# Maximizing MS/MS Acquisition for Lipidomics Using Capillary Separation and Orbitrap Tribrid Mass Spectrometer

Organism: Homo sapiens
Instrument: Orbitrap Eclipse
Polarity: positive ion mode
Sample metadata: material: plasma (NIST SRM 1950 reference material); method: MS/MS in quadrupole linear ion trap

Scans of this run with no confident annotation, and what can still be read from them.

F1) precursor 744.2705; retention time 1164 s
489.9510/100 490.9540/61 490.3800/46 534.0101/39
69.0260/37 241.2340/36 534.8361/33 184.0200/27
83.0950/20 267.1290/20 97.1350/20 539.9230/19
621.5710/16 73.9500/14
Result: Ion formula probably C33H46NO18+. Much of the strong signal is not assigned to this ion.

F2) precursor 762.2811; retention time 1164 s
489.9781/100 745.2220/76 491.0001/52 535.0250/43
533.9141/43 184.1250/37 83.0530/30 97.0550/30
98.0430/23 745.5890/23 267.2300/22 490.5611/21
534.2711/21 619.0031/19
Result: Ion formula probably C33H48NO19+. Much of the strong signal is not assigned to this ion.

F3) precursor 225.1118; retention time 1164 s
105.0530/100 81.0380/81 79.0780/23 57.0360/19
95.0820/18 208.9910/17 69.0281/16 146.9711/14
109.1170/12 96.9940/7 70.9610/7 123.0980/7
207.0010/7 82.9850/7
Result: Ion formula C12H17O4+; adduct and structure open. This scan alone may not settle the call.

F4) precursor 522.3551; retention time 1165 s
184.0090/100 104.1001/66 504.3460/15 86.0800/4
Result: Ion formula probably C26H53NO7P+. This scan alone may not settle the call.

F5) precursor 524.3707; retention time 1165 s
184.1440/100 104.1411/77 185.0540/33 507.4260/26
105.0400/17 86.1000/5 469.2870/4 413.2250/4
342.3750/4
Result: Ion formula C26H55NO7P+; adduct and structure open. This scan alone may not settle the call.

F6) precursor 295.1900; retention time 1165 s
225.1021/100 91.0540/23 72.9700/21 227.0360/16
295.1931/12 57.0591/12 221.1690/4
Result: Reads as siloxane background ion. This scan alone may not settle the call.

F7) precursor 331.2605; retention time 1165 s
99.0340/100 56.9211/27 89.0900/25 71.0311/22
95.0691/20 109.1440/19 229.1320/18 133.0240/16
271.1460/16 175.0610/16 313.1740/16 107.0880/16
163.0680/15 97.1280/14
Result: Ion formula probably C20H36NaO2+. This ion alone may not settle the call. Much of the strong signal is not assigned to this ion.

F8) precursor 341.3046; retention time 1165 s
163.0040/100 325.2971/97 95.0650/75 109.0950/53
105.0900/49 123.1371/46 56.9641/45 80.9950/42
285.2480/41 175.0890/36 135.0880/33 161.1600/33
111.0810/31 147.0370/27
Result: Ion formula probably C21H41O3+. This scan alone may not settle the call. Much of the strong signal is not assigned to this ion.

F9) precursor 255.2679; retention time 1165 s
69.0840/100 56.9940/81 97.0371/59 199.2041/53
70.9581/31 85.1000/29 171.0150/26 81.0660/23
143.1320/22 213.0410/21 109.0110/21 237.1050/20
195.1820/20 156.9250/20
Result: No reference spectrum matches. No formula scored well. Losses from the precursor: C4H8 to 199.2041.

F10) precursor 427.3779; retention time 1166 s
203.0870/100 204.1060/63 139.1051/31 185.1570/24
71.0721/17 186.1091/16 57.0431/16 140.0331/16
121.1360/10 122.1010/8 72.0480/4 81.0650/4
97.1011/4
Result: Ion formula C26H51O4+; adduct and structure open. This scan alone may not settle the call. Much of the strong signal is not assigned to this ion.

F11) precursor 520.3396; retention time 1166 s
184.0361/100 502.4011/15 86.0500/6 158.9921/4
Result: Ion formula probably C26H51NO7P+.
Assigned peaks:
  184.0361 C4H11NO5P+

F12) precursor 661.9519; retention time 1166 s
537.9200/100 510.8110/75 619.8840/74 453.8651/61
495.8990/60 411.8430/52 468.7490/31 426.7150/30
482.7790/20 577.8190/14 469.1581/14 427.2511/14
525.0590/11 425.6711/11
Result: Reads as inorganic or metal-containing ion.

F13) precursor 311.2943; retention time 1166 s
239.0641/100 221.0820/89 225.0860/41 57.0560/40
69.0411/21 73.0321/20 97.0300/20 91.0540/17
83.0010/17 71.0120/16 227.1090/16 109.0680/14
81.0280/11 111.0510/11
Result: Ion formula probably C20H39O2+. Much of the strong signal is not assigned to this ion.

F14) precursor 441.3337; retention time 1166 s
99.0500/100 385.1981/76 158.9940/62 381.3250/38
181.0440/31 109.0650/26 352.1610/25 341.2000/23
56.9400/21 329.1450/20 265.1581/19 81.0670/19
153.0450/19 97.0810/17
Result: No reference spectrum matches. No formula scored well.

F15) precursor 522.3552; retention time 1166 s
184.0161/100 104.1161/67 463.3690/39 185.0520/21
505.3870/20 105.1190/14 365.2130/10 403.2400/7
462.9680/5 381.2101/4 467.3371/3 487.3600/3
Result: Ion formula probably C26H53NO7P+. This scan alone may not settle the call. Much of the strong signal is not assigned to this ion.

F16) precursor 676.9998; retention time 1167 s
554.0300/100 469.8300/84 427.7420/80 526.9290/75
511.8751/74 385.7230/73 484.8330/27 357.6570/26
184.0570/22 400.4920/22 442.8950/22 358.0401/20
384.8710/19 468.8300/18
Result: Reads as inorganic or metal-containing ion.

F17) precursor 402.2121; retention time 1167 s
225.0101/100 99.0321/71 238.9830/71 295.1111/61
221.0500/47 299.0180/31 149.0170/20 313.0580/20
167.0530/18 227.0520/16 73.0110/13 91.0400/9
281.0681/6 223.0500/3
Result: Reads as siloxane background ion. This scan alone may not settle the call.

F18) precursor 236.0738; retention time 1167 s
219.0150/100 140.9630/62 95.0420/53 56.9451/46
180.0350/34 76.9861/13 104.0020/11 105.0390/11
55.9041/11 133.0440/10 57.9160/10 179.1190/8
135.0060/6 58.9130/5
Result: Ion formula probably C12H14NO2S+. This scan alone may not settle the call. Much of the strong signal is not assigned to this ion.

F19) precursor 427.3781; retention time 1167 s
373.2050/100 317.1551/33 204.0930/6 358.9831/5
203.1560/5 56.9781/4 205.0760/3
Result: Ion formula C26H51O4+; adduct and structure open. This scan alone may not settle the call. Much of the strong signal is not assigned to this ion.

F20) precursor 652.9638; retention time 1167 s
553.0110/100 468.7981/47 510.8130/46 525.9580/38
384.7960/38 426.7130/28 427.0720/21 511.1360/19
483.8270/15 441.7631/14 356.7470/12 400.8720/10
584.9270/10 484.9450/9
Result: Reads as inorganic or metal-containing ion.

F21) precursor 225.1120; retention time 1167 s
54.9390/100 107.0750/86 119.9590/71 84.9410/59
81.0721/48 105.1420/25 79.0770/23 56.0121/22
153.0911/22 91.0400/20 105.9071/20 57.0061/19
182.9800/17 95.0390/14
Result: Ion formula C12H17O4+; adduct and structure open. This scan alone may not settle the call. Much of the strong signal is not assigned to this ion.

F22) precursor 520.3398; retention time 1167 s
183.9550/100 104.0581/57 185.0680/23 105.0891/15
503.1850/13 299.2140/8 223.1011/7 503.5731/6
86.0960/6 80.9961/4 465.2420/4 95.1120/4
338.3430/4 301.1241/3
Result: Ion formula probably C26H51NO7P+.

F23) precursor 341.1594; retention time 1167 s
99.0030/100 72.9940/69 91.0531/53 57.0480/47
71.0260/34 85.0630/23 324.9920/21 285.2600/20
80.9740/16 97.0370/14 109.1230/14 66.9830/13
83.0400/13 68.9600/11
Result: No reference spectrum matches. No formula scored well.

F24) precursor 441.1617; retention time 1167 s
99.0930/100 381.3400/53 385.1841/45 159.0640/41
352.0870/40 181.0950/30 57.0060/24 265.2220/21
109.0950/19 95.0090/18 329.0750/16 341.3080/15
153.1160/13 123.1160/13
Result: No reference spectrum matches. No formula scored well.

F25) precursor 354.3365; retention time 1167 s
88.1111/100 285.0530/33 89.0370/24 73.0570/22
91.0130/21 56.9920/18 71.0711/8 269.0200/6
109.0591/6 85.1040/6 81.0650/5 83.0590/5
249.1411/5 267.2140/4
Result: Ion formula probably C22H44NO2+. Much of the strong signal is not assigned to this ion.

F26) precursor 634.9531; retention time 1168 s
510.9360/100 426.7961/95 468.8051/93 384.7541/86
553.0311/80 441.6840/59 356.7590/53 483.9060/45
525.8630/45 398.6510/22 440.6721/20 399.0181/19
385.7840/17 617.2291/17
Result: Reads as inorganic or metal-containing ion.

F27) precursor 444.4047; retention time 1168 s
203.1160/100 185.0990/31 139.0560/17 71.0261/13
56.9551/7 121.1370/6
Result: Ion formula C26H54NO4+; adduct and structure open. This scan alone may not settle the call.

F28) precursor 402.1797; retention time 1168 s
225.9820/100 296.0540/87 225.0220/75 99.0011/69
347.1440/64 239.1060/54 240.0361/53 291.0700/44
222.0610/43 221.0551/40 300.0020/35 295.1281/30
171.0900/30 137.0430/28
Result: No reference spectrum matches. No formula scored well.

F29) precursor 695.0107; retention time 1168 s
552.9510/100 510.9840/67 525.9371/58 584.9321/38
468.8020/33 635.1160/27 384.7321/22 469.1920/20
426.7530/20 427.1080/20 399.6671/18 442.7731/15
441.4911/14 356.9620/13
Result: Reads as inorganic or metal-containing ion.
